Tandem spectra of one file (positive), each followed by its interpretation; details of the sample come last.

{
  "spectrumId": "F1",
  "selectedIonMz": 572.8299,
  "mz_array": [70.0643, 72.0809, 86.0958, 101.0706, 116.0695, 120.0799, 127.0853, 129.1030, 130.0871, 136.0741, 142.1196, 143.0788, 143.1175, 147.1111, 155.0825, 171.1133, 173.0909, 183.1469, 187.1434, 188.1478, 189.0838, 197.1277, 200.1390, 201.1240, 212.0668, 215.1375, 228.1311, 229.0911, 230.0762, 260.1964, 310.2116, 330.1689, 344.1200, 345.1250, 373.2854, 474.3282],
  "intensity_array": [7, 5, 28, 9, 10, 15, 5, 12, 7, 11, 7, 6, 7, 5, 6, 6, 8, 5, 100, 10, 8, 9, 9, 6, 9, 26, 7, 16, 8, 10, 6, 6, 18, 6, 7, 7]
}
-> Low-mass fragments fit 129.1030 C6H13N2O+, 116.0695 C5H10NO2+, 86.0958 C5H12N+. Commonly read as 86.0958 (leucine or isoleucine immonium), though other structures fit. No formula scored well. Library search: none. RT = 3.9 min

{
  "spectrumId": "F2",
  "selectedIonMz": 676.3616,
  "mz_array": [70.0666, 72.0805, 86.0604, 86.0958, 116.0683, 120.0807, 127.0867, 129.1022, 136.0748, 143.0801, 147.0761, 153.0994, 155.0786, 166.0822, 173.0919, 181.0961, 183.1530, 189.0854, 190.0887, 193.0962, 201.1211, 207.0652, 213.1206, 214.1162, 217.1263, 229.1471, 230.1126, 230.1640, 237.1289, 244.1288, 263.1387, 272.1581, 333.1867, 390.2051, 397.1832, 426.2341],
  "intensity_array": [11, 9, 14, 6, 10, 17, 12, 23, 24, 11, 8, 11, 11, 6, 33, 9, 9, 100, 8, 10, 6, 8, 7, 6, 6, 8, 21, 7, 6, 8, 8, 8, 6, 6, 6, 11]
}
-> Low-mass fragments fit 116.0683 C5H10NO2+, 86.0604 C4H8NO+, 72.0805 C4H10N+. No formula scored well. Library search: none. RT = 3.9 min

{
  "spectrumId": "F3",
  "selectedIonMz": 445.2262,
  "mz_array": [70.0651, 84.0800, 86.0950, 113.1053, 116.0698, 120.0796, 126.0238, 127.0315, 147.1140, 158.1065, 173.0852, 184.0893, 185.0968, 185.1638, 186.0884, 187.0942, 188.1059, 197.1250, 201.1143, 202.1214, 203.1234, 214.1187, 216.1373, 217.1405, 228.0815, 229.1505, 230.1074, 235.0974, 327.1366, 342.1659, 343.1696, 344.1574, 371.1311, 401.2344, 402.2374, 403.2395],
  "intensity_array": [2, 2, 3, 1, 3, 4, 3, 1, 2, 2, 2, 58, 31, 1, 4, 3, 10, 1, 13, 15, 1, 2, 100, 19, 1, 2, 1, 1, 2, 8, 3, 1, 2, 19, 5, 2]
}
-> Mass differences fit CO2 to 401.2344. [M+H]+ of C24H32N2O6; best candidate, uncertain: JBIR-94, COc1cc(CCC(=O)NCCCCNC(=O)CCc2ccc(O)c(OC)c2)ccc1O. This scan alone may not settle the call. RT = 3.8 min.
Chance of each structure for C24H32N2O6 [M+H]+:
JBIR-94, COc1cc(CCC(=O)NCCCCNC(=O)CCc2ccc(O)c(OC)c2)ccc1O (0.52)
not listed (0.48)

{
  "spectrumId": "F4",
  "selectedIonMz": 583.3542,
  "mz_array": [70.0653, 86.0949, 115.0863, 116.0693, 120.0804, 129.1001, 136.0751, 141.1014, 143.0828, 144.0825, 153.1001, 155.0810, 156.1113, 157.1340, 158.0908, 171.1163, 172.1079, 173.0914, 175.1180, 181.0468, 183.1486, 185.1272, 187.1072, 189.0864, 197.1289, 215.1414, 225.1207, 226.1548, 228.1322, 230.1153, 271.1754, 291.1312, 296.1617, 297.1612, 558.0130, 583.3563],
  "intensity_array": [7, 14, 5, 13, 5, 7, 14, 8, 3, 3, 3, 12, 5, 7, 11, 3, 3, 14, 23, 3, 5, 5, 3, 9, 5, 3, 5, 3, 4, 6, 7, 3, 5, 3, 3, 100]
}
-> Low-mass fragments fit 116.0693 C5H10NO2+, 86.0949 C5H12N+, 70.0653 C4H8N+. Commonly read as 86.0949 (leucine or isoleucine immonium), 70.0653 (proline immonium), though other structures fit. No formula scored well. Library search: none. RT = 3.7 min

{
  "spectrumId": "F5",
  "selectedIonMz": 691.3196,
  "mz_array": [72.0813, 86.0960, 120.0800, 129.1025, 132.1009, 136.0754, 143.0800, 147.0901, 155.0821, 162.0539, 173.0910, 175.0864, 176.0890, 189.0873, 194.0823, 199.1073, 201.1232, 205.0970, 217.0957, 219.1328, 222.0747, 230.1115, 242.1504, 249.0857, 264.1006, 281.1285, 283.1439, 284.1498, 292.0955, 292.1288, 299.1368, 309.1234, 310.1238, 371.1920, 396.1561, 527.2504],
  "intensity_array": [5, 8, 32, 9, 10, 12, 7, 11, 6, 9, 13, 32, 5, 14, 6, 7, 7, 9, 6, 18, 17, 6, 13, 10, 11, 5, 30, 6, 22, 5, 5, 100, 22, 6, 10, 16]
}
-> Tentative composition C33H47N4O12+. This scan alone may not settle the call. RT = 3.7 min

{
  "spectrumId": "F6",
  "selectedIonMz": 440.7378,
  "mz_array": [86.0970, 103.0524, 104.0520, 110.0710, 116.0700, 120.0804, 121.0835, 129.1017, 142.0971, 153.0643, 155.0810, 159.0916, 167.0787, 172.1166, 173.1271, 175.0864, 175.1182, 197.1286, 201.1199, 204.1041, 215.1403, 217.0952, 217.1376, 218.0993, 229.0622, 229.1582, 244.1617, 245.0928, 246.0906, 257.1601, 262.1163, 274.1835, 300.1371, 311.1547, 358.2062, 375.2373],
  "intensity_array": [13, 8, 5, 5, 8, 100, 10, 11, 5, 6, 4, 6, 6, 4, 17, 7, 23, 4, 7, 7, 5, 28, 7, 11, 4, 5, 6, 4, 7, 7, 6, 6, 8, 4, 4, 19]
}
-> Low-mass fragments fit 116.0700 C5H10NO2+, 86.0970 C5H12N+. No formula scored well. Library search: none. RT = 3.8 min

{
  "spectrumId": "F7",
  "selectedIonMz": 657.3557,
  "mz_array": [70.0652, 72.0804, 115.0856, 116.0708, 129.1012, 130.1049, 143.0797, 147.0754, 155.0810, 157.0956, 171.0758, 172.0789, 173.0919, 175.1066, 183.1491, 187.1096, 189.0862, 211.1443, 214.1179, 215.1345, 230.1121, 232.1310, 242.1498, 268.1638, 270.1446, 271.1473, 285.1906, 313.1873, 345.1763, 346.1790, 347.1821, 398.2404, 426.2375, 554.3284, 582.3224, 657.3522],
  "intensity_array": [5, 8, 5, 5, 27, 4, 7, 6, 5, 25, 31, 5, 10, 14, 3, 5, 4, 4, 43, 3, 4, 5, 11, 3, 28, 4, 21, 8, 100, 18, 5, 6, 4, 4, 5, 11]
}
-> Tentative composition C28H49N8O10+. RT = 3.5 min

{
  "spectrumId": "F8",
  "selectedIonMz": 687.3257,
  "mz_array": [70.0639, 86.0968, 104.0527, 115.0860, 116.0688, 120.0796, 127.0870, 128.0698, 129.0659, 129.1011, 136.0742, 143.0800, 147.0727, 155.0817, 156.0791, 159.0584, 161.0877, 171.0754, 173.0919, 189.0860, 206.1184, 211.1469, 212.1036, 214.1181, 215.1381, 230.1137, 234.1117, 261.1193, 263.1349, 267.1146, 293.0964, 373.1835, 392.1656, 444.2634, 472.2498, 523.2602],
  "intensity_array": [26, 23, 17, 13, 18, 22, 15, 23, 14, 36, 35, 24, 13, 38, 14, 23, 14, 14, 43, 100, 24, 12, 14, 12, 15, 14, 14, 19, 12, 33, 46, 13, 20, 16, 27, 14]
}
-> Low-mass fragments fit 116.0688 C5H10NO2+, 86.0968 C5H12N+, 70.0639 C4H8N+. Commonly read as 86.0968 (leucine or isoleucine immonium), 70.0639 (proline immonium), though other structures fit. No formula scored well. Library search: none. RT = 3.8 min

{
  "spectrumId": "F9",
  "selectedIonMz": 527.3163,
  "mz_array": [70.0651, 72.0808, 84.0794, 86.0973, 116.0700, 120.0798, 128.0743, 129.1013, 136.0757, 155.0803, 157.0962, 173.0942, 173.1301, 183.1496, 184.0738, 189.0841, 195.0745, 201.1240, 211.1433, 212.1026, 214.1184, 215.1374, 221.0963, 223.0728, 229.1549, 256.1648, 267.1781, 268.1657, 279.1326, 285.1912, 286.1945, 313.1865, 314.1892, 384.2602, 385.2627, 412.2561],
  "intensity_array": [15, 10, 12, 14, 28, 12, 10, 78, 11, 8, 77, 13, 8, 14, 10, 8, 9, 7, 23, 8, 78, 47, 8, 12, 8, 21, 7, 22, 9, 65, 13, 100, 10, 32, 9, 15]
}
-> C24H43N6O7+; most likely C24H42N6O7 as [M+H]+. No structure assigned. RT = 3.6 min.
Chance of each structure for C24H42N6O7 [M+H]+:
CC(C)C(NC(=O)CN)C(=O)NCC(=O)NC(C(=O)NC(C(=O)N1CCCC1C(=O)O)C(C)C)C(C)C (in silico) (0.15)
not listed (0.85)

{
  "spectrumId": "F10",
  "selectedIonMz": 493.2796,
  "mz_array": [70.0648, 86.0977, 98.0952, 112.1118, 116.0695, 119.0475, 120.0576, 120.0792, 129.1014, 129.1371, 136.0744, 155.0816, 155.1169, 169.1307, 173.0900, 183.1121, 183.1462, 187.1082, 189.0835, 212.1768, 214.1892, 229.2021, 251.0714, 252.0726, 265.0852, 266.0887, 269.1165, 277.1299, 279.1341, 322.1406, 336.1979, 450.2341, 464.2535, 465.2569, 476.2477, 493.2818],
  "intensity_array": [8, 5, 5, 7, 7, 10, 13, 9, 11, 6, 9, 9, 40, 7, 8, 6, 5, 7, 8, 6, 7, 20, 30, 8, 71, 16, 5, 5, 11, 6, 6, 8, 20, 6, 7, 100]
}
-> Peaks explained: 464.2535 C27H34N3O4+, 265.0852 C17H13O3+, 229.2021 C11H25N4O+, 155.1169 C8H15N2O+, 129.1014 C6H13N2O+, 119.0475 C8H7O+. Tentatively O=C1CC2NCCCNCCCCN(CCCN1)C(=O)C1c3c(cccc32)OC1c1ccc(O)cc1 or a related isomer (C28H36N4O4, [M+H]+). RT = 3.6 min.
Chance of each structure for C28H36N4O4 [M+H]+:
O=C1C2c3cc(ccc3OC2c2ccc(O)cc2)C2CC(O)=NCCCN1CCCCNCCCN2 (0.27)
O=C1CC2NCCCNCCCCN(CCCN1)C(=O)C=Cc1ccc(O)c(c1)Oc1ccc2cc1 (0.15)
O=C1CC2NCCCNCCCCN(CCCN1)C(=O)C1c3c(cccc32)OC1c1ccc(O)cc1 (0.14)
not listed (0.44)

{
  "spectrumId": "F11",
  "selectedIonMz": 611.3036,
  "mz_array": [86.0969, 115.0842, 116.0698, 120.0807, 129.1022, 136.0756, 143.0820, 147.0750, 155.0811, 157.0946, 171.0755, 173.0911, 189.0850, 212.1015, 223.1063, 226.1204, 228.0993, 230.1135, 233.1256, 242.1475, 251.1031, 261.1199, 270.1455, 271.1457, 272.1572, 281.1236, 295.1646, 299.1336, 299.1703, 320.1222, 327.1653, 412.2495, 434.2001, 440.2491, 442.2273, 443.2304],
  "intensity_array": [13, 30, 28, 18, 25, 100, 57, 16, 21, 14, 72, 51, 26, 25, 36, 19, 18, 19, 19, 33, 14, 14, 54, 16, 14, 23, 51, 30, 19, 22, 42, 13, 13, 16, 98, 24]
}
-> Tentative composition C27H43N6O10+. This scan alone may not settle the call. RT = 3.5 min

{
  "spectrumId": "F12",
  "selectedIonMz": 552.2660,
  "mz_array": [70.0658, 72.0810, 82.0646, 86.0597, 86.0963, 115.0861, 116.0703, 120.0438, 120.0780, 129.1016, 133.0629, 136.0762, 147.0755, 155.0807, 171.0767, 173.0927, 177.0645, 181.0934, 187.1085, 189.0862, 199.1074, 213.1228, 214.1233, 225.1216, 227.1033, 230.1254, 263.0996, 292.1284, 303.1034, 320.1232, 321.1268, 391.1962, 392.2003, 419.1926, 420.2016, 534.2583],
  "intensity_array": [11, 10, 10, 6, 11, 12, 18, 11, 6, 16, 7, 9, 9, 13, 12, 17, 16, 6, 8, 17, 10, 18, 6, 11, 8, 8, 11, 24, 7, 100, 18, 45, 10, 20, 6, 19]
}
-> Mass differences fit H2O to 534.2583. Low-mass fragments fit 116.0703 C5H10NO2+, 115.0861 C5H11N2O+, 70.0658 C4H8N+. Ranked ion formulas (unconfirmed): C30H38N3O7+, score 0.16. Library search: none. RT = 3.5 min

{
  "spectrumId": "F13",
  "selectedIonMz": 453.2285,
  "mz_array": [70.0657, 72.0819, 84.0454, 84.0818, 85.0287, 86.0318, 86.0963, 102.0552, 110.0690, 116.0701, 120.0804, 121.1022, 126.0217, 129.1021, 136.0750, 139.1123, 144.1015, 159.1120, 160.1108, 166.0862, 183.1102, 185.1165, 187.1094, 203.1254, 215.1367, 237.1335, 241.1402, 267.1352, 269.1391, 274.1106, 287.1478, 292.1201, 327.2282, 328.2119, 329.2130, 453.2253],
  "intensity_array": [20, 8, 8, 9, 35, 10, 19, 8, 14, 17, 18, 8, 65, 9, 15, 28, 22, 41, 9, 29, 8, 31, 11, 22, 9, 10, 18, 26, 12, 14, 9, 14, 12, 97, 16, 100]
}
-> C19H37N2O8S+; most likely C19H36N2O8S as [M+H]+. No structure assigned. RT = 3.6 min.
Chance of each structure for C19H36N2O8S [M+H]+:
C[N+](C)(C)CC(CC(=O)[O-])OC(=O)CCCCCCCCC(=O)NCCS(=O)(=O)O (in silico) (0.21)
not listed (0.79)

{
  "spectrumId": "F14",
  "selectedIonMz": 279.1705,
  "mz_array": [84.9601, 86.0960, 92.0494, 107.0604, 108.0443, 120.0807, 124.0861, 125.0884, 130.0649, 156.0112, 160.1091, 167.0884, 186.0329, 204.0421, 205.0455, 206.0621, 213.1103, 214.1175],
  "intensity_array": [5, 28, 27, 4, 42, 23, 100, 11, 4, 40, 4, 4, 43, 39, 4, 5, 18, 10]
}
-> Fragments: 120.0807 C8H10N+, 108.0443 C6H6NO+, 92.0494 C6H6N+, 86.0960 C5H12N+. Tentatively H-Leu-Phe-OH, CC(C)CC(N)C(=O)NC(Cc1ccccc1)C(=O)O or a related isomer (C15H22N2O3, [M+H]+). RT = 3.5 min.
Chance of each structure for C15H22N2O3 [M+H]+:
H-Leu-Phe-OH, CC(C)CC(N)C(=O)NC(Cc1ccccc1)C(=O)O (0.42)
H-Ile-Phe, CCC(C)C(N)C(=O)NC(Cc1ccccc1)C(=O)O (0.08)
not listed (0.50)

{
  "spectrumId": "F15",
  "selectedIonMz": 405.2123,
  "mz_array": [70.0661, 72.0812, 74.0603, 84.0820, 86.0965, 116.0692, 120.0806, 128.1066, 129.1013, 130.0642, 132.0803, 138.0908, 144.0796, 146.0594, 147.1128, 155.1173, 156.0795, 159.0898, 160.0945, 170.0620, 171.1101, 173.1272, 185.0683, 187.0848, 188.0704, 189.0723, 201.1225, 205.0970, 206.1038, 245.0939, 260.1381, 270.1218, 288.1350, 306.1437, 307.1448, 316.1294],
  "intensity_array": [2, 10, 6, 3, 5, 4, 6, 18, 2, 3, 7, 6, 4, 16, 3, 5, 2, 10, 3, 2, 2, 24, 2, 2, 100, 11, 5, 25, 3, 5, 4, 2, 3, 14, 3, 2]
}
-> Likely CC(C)C(N)C(=O)NC(C(=O)NC(Cc1c[nH]c2ccccc12)C(=O)O)C(C)O or a close isomer (C20H28N4O5, [M+H]+). RT = 3.6 min.
Chance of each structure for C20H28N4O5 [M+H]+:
CC(C)C(N)C(=O)NC(C(=O)NC(Cc1c[nH]c2ccccc12)C(=O)O)C(C)O (0.73)
not listed (0.27)

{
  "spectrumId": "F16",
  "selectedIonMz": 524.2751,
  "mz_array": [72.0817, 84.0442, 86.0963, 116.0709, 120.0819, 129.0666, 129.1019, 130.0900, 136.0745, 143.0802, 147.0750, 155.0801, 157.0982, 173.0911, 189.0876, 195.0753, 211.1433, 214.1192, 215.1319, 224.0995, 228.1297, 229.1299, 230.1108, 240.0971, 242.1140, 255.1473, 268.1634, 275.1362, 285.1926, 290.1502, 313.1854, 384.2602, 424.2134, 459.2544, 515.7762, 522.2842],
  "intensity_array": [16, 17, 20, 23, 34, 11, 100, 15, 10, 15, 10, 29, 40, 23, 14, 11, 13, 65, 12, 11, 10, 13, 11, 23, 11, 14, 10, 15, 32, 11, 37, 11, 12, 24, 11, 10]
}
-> Low-mass fragments fit 116.0709 C5H10NO2+, 86.0963 C5H12N+, 72.0817 C4H10N+. Commonly read as 86.0963 (leucine or isoleucine immonium), though other structures fit. No formula scored well. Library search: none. RT = 3.6 min

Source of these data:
Source: Acinonyx jubatus
Acquired on: maXis
Preparation in this study: Dried feces extracted with methanol-water (1:1); sulfadimethoxine internal standard; C18 reverse-phase UHPLC with Bruker maXis Impact HD, positive ESI, data-dependent MS/MS.
Material: feces
Health: unhealthy
Method: C18 positive ESI maXis
Treatment: original diet (Special Beef)
Project: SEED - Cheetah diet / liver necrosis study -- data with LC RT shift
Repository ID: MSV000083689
